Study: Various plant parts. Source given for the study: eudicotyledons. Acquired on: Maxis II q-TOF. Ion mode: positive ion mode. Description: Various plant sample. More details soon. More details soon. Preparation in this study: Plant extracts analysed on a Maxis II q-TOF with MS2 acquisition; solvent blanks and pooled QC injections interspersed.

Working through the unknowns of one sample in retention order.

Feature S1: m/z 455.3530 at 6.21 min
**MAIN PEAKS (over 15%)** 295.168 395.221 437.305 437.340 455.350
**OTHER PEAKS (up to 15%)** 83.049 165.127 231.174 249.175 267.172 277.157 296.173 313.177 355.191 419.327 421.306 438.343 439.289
Tentative composition C30H47O3+. Some main peaks are unassigned, so the spectrum may be mixed.

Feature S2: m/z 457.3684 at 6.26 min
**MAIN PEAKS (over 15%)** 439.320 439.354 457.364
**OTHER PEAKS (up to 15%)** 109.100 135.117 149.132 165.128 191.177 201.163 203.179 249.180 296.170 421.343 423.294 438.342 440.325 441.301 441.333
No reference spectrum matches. No formula scored well. Precursor loses H2O to 439.354. Low-mass fragments fit 165.128 C11H17O+.

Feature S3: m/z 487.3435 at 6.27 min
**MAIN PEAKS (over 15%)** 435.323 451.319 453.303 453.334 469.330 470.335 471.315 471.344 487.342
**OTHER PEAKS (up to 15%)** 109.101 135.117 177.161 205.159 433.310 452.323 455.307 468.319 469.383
Tentative composition C30H47O5+. This scan alone may not settle the call.

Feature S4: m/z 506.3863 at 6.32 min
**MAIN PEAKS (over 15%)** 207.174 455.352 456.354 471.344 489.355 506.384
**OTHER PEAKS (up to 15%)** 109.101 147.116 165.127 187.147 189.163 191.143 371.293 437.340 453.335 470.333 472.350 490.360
Likely formula C30H48O5 ([M+NH4]+, ion C30H52NO5+).

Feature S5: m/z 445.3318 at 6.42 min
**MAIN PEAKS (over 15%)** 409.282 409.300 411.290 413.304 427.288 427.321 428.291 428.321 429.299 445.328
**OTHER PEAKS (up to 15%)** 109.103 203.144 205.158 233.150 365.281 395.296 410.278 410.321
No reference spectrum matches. No formula scored well. Precursor loses H2O to 427.321, CH4O to 413.304.

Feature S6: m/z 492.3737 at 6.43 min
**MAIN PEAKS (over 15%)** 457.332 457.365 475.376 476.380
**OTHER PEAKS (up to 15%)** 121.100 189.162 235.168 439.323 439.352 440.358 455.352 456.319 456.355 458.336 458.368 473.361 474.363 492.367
Tentative composition C26H54NO5S+. Some main peaks are unassigned, so the spectrum may be mixed.

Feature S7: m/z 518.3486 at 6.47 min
**MAIN PEAKS (over 15%)** 455.313 465.299 [C30H41O4+ loss of 2 H2O + NH3] 483.310 [C30H43O5+ loss of H2O + NH3] 484.312 501.322 [C30H45O6+ loss of NH3] 518.346 [C30H48NO6+ precursor]
**OTHER PEAKS (up to 15%)** 177.166 233.151 437.302 441.298 [C28H41O4+ loss of C2H7NO2] 447.283 465.336 466.297 [C29H40NO4+ loss of CH8O2] 467.309 485.329 500.306 500.340 502.323
Composition C30H48NO6+; not identified further. This scan alone may not settle the call.

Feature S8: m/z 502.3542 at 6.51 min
**MAIN PEAKS (over 15%)** 467.315 [C30H43O4+ loss of H2O + NH3] 468.318 485.323 [C30H45O5+ loss of NH3] 502.351 [C30H48NO5+ precursor]
**OTHER PEAKS (up to 15%)** 207.175 233.153 [C15H21O2+] 421.303 425.270 425.296 439.315 449.304 [C30H41O3+ loss of 2 H2O + NH3] 451.314 453.337 466.303 469.329 483.314 484.313 486.328
Likely formula C30H44O5 ([M+NH4]+, ion C30H48NO5+).

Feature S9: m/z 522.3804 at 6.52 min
**MAIN PEAKS (over 15%)** 109.100 [C8H13+] 161.132 175.148 453.334 459.345 [C29H47O4+ loss of CH5NO2] 469.333 [C30H45O4+ loss of 2 H2O + NH3] 471.345 472.351 487.341 [C30H47O5+ loss of H2O + NH3] 505.349 522.375 [C30H52NO6+ precursor]
**OTHER PEAKS (up to 15%)** 121.100 133.100 135.116 159.115 173.133 [C13H17+] 486.328 488.339 [C29H46NO5+ loss of CH6O]
Likely formula C30H48O6 ([M+NH4]+, ion C30H52NO6+).

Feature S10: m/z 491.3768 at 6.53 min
**MAIN PEAKS (over 15%)** 437.340 [C30H45O2+ loss of 3 H2O] 438.344 439.355 455.351 [C30H47O3+ loss of 2 H2O] 456.316 456.354 457.333 [C29H45O4+ loss of CH6O] 473.361 [C30H49O4+ loss of H2O] 474.364 475.341 [C29H47O5+ loss of CH4] 491.376 [C30H51O5+ precursor]
**OTHER PEAKS (up to 15%)** 109.102 [C8H13+] 121.101 161.133 175.148 189.163 337.238 [C20H33O4+] 440.361
Tentative composition C30H51O5+.

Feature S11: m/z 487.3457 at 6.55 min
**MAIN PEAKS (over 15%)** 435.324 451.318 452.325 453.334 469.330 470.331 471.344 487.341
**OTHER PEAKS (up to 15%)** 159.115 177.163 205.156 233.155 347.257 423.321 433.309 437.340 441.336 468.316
Composition C30H47O5+; not identified further.

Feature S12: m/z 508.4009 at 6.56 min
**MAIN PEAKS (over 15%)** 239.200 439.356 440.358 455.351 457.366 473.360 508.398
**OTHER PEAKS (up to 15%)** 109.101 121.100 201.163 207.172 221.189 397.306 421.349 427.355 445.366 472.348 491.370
Likely formula C30H50O5 ([M+NH4]+, ion C30H54NO5+).

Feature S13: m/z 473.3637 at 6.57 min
**MAIN PEAKS (over 15%)** 397.307 437.341 [C30H45O2+ loss of 2 H2O] 438.342 439.320 [C29H43O3+ loss of CH6O] 439.356 455.349 [C30H47O3+ loss of H2O] 456.320 456.345 457.328 473.360 [C30H49O4+ precursor]
**OTHER PEAKS (up to 15%)** 109.101 [C8H13+] 175.110 189.128 [C13H17O+] 189.164 201.163 [C15H21+] 203.180 247.167 419.329 [C30H43O+ loss of 3 H2O]
Composition C30H49O4+; not identified further. This scan alone may not settle the call.
Structure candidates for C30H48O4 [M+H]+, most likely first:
17% Triptotriterpenic acid A, CC1(C(=O)O)CC(O)C2(C)CCC3(C)C(=CCC4C5(C)CCC(O)C(C)(C)C5CCC43C)C2C1
15% Echinocystic acid, CC1(C)CCC2(C(=O)O)C(O)CC3(C)C(=CCC4C5(C)CCC(O)C(C)(C)C5CCC43C)C2C1
4% oleanderolide, CC1(C)CCC23CCC4(C)C5(C)CCC6C(C)(C)C(O)CCC6(C)C5CC(O)C4(OC2=O)C3C1
64% other

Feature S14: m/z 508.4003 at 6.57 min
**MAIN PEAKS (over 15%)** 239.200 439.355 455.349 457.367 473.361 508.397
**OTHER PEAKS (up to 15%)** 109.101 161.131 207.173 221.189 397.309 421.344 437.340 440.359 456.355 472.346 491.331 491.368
Likely formula C30H50O5 ([M+NH4]+, ion C30H54NO5+).

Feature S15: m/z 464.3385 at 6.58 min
**MAIN PEAKS (over 15%)** 383.292 401.304 [C26H41O3+ loss of CH5NO2] 402.307 411.289 [C27H39O3+ loss of 2 H2O + NH3] 429.298 [C27H41O4+ loss of H2O + NH3] 447.306 464.336 [C27H46NO5+ precursor]
**OTHER PEAKS (up to 15%)** 191.143 205.158 384.301 393.279 [C27H37O2+ loss of H9NO3] 428.290 428.322 430.303 445.320 446.295 446.336 448.319
Likely formula C27H42O5 ([M+NH4]+, ion C27H46NO5+).

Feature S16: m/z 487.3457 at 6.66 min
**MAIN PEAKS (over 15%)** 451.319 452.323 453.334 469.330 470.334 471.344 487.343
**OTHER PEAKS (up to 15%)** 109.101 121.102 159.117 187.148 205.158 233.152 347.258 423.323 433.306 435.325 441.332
Composition C30H47O5+; not identified further.

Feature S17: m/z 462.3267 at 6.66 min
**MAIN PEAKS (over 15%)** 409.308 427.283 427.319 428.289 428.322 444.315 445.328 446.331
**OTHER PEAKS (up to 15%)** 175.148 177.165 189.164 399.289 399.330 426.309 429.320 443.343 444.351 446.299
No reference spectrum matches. No formula scored well. Precursor loses H2O to 444.315.

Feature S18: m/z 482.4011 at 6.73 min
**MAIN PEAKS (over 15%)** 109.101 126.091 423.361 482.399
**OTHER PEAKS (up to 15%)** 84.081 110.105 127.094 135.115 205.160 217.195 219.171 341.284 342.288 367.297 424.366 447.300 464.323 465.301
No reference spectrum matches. Candidate ion formulas, none certain: C32H52NO2+ 0.73. If right, neutral C32H51NO2, [M+H]+. If C32H52NO2+: peaks explained: 423.361 C30H47O+, 341.284 C24H37O+, 217.195 C16H25+, 126.091 C7H12NO+, 109.101 C8H13+, 84.081 C5H10N+.

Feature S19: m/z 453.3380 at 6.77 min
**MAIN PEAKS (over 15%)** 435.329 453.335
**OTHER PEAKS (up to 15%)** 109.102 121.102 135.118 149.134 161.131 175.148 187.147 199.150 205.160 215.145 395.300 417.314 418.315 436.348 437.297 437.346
Composition C30H45O3+; not identified further.

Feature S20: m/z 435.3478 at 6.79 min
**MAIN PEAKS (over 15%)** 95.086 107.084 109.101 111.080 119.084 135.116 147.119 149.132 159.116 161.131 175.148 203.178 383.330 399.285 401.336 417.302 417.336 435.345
Composition C27H47O4+; not identified further.

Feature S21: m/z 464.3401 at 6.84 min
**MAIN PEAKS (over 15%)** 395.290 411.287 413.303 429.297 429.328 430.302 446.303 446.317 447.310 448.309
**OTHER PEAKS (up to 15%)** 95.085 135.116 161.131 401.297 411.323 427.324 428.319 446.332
Tentative composition C27H46NO5+.

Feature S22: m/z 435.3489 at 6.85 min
**MAIN PEAKS (over 15%)** 95.086 [C7H11+] 107.085 [C8H11+] 109.101 [C8H13+] 111.080 [C7H11O+] 119.086 [C9H11+] 135.116 147.116 [C11H15+] 149.132 159.115 161.131 163.148 175.148 203.179 217.195 [C16H25+] 383.329 401.339 417.335 [C27H45O3+ loss of H2O] 435.346 [C27H47O4+ precursor]
Composition C27H47O4+; not identified further.

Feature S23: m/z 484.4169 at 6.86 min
**MAIN PEAKS (over 15%)** 109.101 [C8H13+] 126.091 [C7H12NO+] 207.174 [C14H23O+] 425.376 [C30H49O+ loss of C2H5NO] 467.312 484.414 [C32H54NO2+ precursor]
**OTHER PEAKS (up to 15%)** 84.081 [C5H10N+] 135.115 191.180 217.193 343.297 407.365 [C30H47+ loss of C2H7NO2] 426.385 [C30H50O+•] 449.306 465.300 466.402 [C32H52NO+ loss of H2O] 468.318 469.328
Likely formula C32H53NO2 ([M+H]+, ion C32H54NO2+).

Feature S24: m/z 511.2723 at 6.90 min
**MAIN PEAKS (over 15%)** 83.049 [C5H7O+] 227.106 [C15H15O2+] 265.159 [C19H21O+] 275.130 283.169 [C19H23O2+] 293.152 [C20H21O2+] 311.163 [C20H23O3+] 393.205 [C25H29O4+] 411.216 [C25H31O5+] 511.269 [C30H39O7+ precursor]
**OTHER PEAKS (up to 15%)** 175.076 [C11H11O2+] 195.116 [C15H15+] 201.090 [C13H13O2+] 237.163 [C18H21+] 247.147 [C19H19+] 267.137 [C18H19O2+] 294.156 312.166
Likely formula C30H38O7 ([M+H]+, ion C30H39O7+).

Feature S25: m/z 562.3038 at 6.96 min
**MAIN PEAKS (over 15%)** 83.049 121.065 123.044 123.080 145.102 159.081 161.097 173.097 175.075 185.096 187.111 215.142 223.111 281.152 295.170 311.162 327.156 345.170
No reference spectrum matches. No formula scored well. Low-mass fragments fit 83.049 C5H7O+.
